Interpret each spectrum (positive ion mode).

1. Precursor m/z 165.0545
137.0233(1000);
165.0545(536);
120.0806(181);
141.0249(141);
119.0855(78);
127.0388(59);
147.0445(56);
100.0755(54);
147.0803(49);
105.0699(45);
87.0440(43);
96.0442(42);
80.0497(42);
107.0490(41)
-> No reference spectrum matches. Tentative formulas, best first: C9H9O3+ 0.89. If C9H9O3+: assigned ions: 147.0445 C9H7O2+, 137.0233 C7H5O3+, 127.0388 C6H7O3+, 107.0490 C7H7O+. Neutral losses: C2H4 to 137.0233. tR 1.7 min.

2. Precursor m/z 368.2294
110.0712(1000) "C5H8N3+";
237.1345(876) "C11H17N4O2+ (loss of C6H13NO2)";
166.0611(577) "C7H8N3O2+";
269.1603(394) "C12H21N4O3+ (loss of C5H9NO)";
220.1082(353) "C11H14N3O2+ (loss of C6H16N2O2)";
368.2295(194) "C17H30N5O4+ (precursor)";
209.1400(194) "C10H17N4O+ (loss of C7H13NO3)";
193.0832(150);
309.0824(147);
164.1183(147) "C9H14N3+";
251.1507(143) "C12H19N4O2+ (loss of C5H11NO2)";
193.0495(137) "C10H9O4+ (loss of C7H21N5)";
156.0770(107) "C6H10N3O2+";
104.0705(103) "C4H10NO2+"
-> Tentatively CC(C)CC(NC(=O)C(Cc1cnc[nH]1)NC(=O)C(N)C(C)C)C(=O)O or a related isomer (C17H29N5O4, [M+H]+). Likely class: Polypeptides. tR 1.7 min.

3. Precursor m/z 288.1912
130.0498(1000) "C5H8NO3+ (loss of C8H18N2O)";
129.0657(212) "C5H9N2O2+ (loss of C8H17NO2)";
243.1336(191) "C11H19N2O4+ (loss of C2H7N)";
147.0763(172) "C5H11N2O3+ (loss of C8H15NO)";
84.0444(135) "C4H6NO+";
114.0913(128) "C6H12NO+ (loss of C7H14N2O3)";
226.1073(113);
97.0647(60) "C6H9O+ (loss of C7H17N3O3)";
131.0485(59) "C9H7O+ (loss of C4H19N3O3)";
69.0701(53) "C5H9+";
83.0604(48) "C4H7N2+";
225.1234(48) "C11H17N2O3+ (loss of C2H9NO)";
101.0709(47) "C4H9N2O+ (loss of C9H17NO3)";
86.0964(44) "C5H12N+"
-> Probably FA 8:1 amide of glutamine, C13H22N2O4, as [M+NH4]+. tR 1.8 min.

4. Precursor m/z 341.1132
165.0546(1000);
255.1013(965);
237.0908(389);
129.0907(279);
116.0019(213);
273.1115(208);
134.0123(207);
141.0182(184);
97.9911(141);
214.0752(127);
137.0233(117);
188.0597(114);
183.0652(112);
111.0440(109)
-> Likely metal adduct ion. tR 1.7 min.

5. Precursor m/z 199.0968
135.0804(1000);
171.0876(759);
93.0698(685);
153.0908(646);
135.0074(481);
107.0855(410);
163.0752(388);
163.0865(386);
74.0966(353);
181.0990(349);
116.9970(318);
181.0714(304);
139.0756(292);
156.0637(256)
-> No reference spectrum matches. No confident formula. Neutral losses: 2 H2O to 163.0752, CH2O2 to 153.0908, C2H4O2 to 139.0756, CH2O2 + H2O to 135.0804. Small ions: 139.0756 C8H11O2+, 135.0804 C9H11O+, 107.0855 C8H11+, 93.0698 C7H9+. tR 1.8 min.

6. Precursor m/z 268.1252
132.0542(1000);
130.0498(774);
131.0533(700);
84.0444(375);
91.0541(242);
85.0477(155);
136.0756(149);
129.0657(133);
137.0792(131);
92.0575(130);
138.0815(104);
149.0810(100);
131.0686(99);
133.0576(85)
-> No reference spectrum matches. No confident formula. Small ions: 130.0498 C5H8NO3+, 129.0657 C5H9N2O2+, 84.0444 C4H6NO+. tR 1.7 min.

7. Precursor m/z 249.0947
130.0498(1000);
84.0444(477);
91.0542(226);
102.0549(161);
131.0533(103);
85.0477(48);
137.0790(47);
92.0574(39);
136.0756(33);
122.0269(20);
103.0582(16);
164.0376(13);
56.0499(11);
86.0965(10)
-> Tentatively N-Phenylacetylglutamic acid, O=C(O)CCC(NC(=O)Cc1ccccc1)C(=O)O or a related isomer (C13H15NO5, [M+H-H2O]+). What was isolated is the M+1 isotope of that ion. tR 1.5 min.

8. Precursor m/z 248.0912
130.0499(1000) "C5H8NO3+ (loss of C8H6O)";
84.0444(599) "C4H6NO+ (loss of C9H8O3)";
91.0542(330) "C7H7+ (loss of C6H7NO4)";
136.0757(307) "C8H10NO+ (loss of C5H4O3)";
102.0549(164) "C4H8NO2+ (loss of C9H6O2)";
137.0791(44);
129.0658(28);
131.0533(28);
83.0605(26);
92.0575(21);
85.0477(20);
101.0710(17);
85.0285(14);
220.0973(10)
-> Tentatively N-Phenylacetylglutamic acid, O=C(O)CCC(NC(=O)Cc1ccccc1)C(=O)O or a related isomer (C13H15NO5, [M+H-H2O]+). tR 1.6 min.
Candidates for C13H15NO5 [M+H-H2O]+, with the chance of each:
  N-Phenylacetylglutamic acid, O=C(O)CCC(NC(=O)Cc1ccccc1)C(=O)O, p=45%
  other, p=55%

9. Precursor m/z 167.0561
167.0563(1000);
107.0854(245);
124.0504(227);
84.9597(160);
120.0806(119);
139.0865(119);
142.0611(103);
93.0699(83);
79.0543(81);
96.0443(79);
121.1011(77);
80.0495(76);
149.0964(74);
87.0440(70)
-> Likely formula C6H6N4O2 ([M+H]+, ion C6H7N4O2+). tR 1.7 min.

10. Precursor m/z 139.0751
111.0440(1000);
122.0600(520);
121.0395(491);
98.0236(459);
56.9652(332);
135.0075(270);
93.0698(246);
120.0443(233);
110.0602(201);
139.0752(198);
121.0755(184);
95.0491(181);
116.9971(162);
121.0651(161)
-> The ion is C8H11O2+. tR 1.8 min.

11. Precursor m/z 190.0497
162.0549(1000) "C9H8NO2+ (loss of CO)";
190.0498(718) "C10H8NO3+ (precursor)";
61.0400(101);
130.0498(93);
147.0249(73);
91.0542(44) "C7H7+ (loss of C3HNO3)";
163.0583(40);
144.1021(39);
131.0858(34);
84.0444(33);
130.1226(31);
145.1013(30);
167.9821(28);
119.0300(28)
-> Likely formula C10H7NO3 ([M+H]+, ion C10H8NO3+). tR 1.8 min.
Candidates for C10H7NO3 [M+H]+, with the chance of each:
  Kynurenic acid, O=C(O)c1cc(=O)c2ccccc2[nH]1, p=36%
  8-hydroxy-2-quinolinecarboxylic acid, O=C(O)c1ccc2cccc(O)c2n1, p=4%
  other, p=60%

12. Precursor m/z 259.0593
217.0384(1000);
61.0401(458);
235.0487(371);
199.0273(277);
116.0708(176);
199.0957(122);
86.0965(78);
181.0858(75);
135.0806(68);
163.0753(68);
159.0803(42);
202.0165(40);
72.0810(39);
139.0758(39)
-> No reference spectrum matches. No confident formula. Small ions: 135.0806 C9H11O+, 116.0708 C5H10NO2+. tR 1.7 min.

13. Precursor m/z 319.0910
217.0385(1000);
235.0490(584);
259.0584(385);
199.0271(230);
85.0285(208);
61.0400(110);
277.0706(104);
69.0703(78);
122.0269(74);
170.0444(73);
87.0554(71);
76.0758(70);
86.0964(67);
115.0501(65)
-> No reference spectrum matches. No confident formula. Small ions: 115.0501 C4H7N2O2+, 87.0554 C3H7N2O+, 86.0964 C5H12N+, 85.0285 C4H5O2+, 76.0758 C3H10NO+, 69.0703 C5H9+. tR 1.7 min.

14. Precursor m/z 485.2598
130.0498(1000) "C5H8NO3+";
243.1335(324) "C11H19N2O4+";
129.0657(242) "C5H9N2O2+";
147.0763(178) "C5H11N2O3+";
114.0912(153) "C6H12NO+";
84.0443(131) "C4H6NO+";
226.1071(126) "C11H16NO4+";
225.1225(72) "C11H17N2O3+";
69.0702(53) "C5H9+";
97.0647(49) "C6H9O+";
83.0604(45) "C4H7N2+";
101.0710(39);
285.0520(38);
271.0746(23)
-> Best ion formula, uncertain: C22H37N4O8+. tR 1.8 min.

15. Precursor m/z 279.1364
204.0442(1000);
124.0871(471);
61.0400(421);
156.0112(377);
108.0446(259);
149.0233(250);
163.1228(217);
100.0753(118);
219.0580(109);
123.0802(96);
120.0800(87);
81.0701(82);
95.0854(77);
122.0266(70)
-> Best ion formula, uncertain: C19H19O2+. This spectrum alone may not be enough to confirm it. Much of the strong signal is not assigned to this ion. tR 1.8 min.

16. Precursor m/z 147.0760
84.0444(1000) "C4H6NO+ (loss of CH5NO2)";
130.0498(821) "C5H8NO3+ (loss of NH3)";
86.0601(285) "C4H8NO+ (loss of CH3NO2)";
100.0756(84);
101.0709(66) "C4H9N2O+ (loss of CH2O2)";
102.0549(42) "C4H8NO2+ (loss of CH3NO)";
147.0753(41) "C5H11N2O3+ (precursor)";
83.0492(26);
100.0471(26);
85.0283(25);
87.0633(22);
131.0532(22);
128.0704(20);
85.0478(19)
-> [M+H]+ of C5H10N2O3, probably Glutamine, NC(=O)CCC(N)C(=O)O. Likely class: Carboxylic acids and derivatives. tR 1.6 min.
Candidates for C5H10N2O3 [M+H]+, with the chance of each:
  Glutamine, NC(=O)CCC(N)C(=O)O, p=89%
  other, p=11%

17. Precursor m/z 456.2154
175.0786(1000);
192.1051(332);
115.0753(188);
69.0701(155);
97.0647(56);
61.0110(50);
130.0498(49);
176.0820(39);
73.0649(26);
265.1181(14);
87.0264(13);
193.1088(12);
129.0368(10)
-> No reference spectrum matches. Tentative formulas, best first: C21H34N3O6S+ 0.61. Top candidate: [M+H]+ of C21H33N3O6S. If C21H34N3O6S+: main product ions: 192.1051 C8H18NO2S+, 175.0786 C8H15O2S+, 130.0498 C5H8NO3+, 115.0753 C6H11O2+, 97.0647 C6H9O+, 69.0701 C5H9+, 61.0110 C2H5S+. tR 1.7 min.

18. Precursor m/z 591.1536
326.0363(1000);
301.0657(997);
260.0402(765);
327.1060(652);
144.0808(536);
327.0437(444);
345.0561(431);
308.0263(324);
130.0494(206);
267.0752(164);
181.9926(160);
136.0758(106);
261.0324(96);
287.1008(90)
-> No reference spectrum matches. Tentative formulas, best first: C18H32N4O16P+ 0.31. Small ions: 144.0808 C10H10N+, 136.0758 C8H10NO+, 130.0494 C5H8NO3+. tR 1.6 min.

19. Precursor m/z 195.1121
154.0860(1000) "C8H12NO2+ (loss of C2H3N)";
169.1335(892);
70.0654(889) "C4H8N+ (loss of C6H7NO2)";
72.0810(844) "C4H10N+ (loss of C6H5NO2)";
108.0809(647) "C7H10N+ (loss of C3H5NO2)";
151.0751(557) "C9H11O2+ (loss of CH4N2)";
61.0400(546);
180.0297(453);
124.1119(331) "C8H14N+ (loss of C2HNO2)";
95.0855(325) "C7H11+ (loss of C3H4N2O2)";
137.0598(324) "C8H9O2+ (loss of C2H6N2)";
121.0285(323) "C7H5O2+ (loss of C3H10N2)";
152.0704(310) "C8H10NO2+ (loss of C2H5N)";
179.1060(279)
-> Best ion formula, uncertain: C10H15N2O2+. tR 1.7 min.

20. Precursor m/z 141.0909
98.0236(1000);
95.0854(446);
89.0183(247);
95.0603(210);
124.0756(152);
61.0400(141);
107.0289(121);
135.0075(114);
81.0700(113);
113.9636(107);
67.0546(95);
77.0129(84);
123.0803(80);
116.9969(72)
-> Likely formula C8H12O2 ([M+H]+, ion C8H13O2+). Much of the strong signal is not assigned to this ion. tR 1.7 min.

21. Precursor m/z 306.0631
131.0491(1000) "C9H7O+ (loss of C2H9NO6S)";
229.0165(625) "C9H9O5S+ (loss of C2H7NO2)";
289.0370(483) "C11H13O7S+ (loss of NH3)";
149.0598(429) "C9H9O2+ (loss of C2H7NO5S)";
209.0807(161) "C11H13O4+ (loss of H3NO3S)";
163.0753(121) "C10H11O2+ (loss of CH5NO5S)";
117.0698(110) "C9H9+ (loss of C2H7NO7S)";
72.0810(110);
191.0704(88);
265.1148(79);
243.0318(66) "C10H11O5S+ (loss of CH5NO2)";
199.0277(55) "C5H11O6S+ (loss of C6H5NO)";
132.0523(48);
271.0268(46) "C11H11O6S+ (loss of H2O + NH3)"
-> Best ion formula, uncertain: C11H16NO7S+. tR 1.8 min.
Candidates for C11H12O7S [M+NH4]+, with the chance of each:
  O=C1CCC(Cc2ccc(O)c(OS(=O)(=O)O)c2)O1, p=16%
  O=C1CCC(Cc2ccc(OS(=O)(=O)O)c(O)c2)O1, p=4%
  other, p=80%

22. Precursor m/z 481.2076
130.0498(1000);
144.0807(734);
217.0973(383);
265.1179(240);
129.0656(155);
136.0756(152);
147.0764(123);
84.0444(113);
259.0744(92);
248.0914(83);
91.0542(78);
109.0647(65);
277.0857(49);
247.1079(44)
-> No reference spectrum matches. Tentative formulas, best first: C25H29N4O6+ 0.13. Small ions: 147.0764 C5H11N2O3+, 144.0807 C10H10N+, 136.0756 C8H10NO+, 130.0498 C5H8NO3+, 129.0656 C5H9N2O2+, 109.0647 C7H9O+, 91.0542 C7H7+, 84.0444 C4H6NO+. tR 1.5 min.

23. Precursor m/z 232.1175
175.0964(1000) "C8H15O4+ (loss of C2H3NO)";
168.1017(883) "C9H14NO2+ (loss of CH2O2 + H2O)";
158.0966(689);
186.1126(634) "C9H16NO3+ (loss of CH2O2)";
83.0856(569) "C6H11+ (loss of C4H7NO5)";
61.0400(453);
214.1073(397) "C10H16NO4+ (loss of H2O)";
157.0859(377) "C8H13O3+ (*C(=O)CCCCCCC(=O)O)";
72.0811(273) "C4H10N+ (loss of C6H8O5)";
197.0809(256) "C10H13O4+ (loss of H2O + NH3)";
179.0702(247) "C10H11O3+ (loss of 2 H2O + NH3)";
111.0802(243) "C7H11O+ (loss of C3H7NO4)";
153.0284(234);
118.0500(218) "C4H8NO3+ (*CC(=O)NCC(=O)O)"
-> [M+H]+ of C10H17NO5, probably Suberyl glycine, O=C(O)CCCCCCC(=O)NCC(=O)O. tR 1.8 min.
Candidates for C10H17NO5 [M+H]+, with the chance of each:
  Suberyl glycine, O=C(O)CCCCCCC(=O)NCC(=O)O, p=72%
  other, p=28%

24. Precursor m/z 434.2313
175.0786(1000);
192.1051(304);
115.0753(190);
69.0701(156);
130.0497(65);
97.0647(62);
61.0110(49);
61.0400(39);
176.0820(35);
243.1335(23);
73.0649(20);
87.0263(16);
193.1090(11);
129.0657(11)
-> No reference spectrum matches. Tentative formulas, best first: C19H36N3O6S+ 0.59. Top candidate: [M+H]+ of C19H35N3O6S. If C19H36N3O6S+: peaks explained: 192.1051 C8H18NO2S+, 175.0786 C8H15O2S+, 130.0497 C5H8NO3+, 115.0753 C6H11O2+, 97.0647 C6H9O+, 69.0701 C5H9+, 61.0110 C2H5S+. tR 1.8 min.

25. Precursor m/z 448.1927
259.1184(1000);
448.1940(696) "C19H26N7O6+ (precursor)";
302.1241(473) "C14H16N5O3+ (loss of C5H10N2O3)";
406.1721(202) "C18H24N5O6+ (loss of CH2N2)";
301.1395(164);
307.0868(90);
284.1130(85);
260.1209(60);
301.0650(40);
277.1283(35);
230.0918(35);
259.0757(27);
303.1254(26);
216.1131(25)
-> [M+H]+ of C19H25N7O6; best candidate, uncertain: NC1=NC2NCC(CNc3ccc(C(=O)NC(CCC(=O)O)C(=O)O)cc3)NC2C(=O)N1. tR 1.7 min.
Candidates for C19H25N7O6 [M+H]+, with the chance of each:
  NC1=NC2NCC(CNc3ccc(C(=O)NC(CCC(=O)O)C(=O)O)cc3)NC2C(=O)N1, p=58%
  other, p=42%

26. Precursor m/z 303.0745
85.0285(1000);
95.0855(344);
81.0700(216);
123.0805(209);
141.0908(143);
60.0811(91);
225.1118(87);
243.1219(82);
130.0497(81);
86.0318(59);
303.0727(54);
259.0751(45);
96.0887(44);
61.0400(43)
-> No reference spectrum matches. No confident formula. Small ions: 141.0908 C8H13O2+, 130.0497 C5H8NO3+, 123.0805 C8H11O+, 95.0855 C7H11+, 85.0285 C4H5O2+, 81.0700 C6H9+, 60.0811 C3H10N+. tR 1.5 min.

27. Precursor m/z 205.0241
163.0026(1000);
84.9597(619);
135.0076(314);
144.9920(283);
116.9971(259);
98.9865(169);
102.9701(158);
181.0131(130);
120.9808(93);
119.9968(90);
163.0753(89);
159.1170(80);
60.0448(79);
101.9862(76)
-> Likely calcium adduct ion: CaC3H9N4O4+. tR 1.7 min.

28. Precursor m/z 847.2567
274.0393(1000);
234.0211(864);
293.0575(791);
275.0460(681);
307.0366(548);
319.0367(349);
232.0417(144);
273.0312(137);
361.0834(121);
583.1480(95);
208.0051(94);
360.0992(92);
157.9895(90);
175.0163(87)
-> [2M+Na]+ of C15H20N6O8; best candidate, uncertain: N6-Threonylcarbamoyladenosine, CC(O)C(NC(=O)Nc1ncnc2c1ncn2C1OC(CO)C(O)C1O)C(=O)O. Likely class: Purine nucleosides. Another ion of the same compound would help confirm this. tR 1.5 min.

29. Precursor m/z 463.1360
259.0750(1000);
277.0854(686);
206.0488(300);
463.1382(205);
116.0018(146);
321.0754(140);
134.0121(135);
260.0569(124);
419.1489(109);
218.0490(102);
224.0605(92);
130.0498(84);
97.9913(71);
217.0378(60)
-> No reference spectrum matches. No confident formula. Neutral losses: C8H13NO5 to 260.0569. Small ions: 130.0498 C5H8NO3+. tR 1.6 min.

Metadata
Organism: Homo sapiens
Instrument: Q Exactive
Study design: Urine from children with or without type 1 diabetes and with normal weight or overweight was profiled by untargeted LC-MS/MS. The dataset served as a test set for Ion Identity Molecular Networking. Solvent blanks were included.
Method: C18 RP-UHPLC, positive mode, Q Exactive
Material: urine
Study: IIN - Seed Urine Data
MassIVE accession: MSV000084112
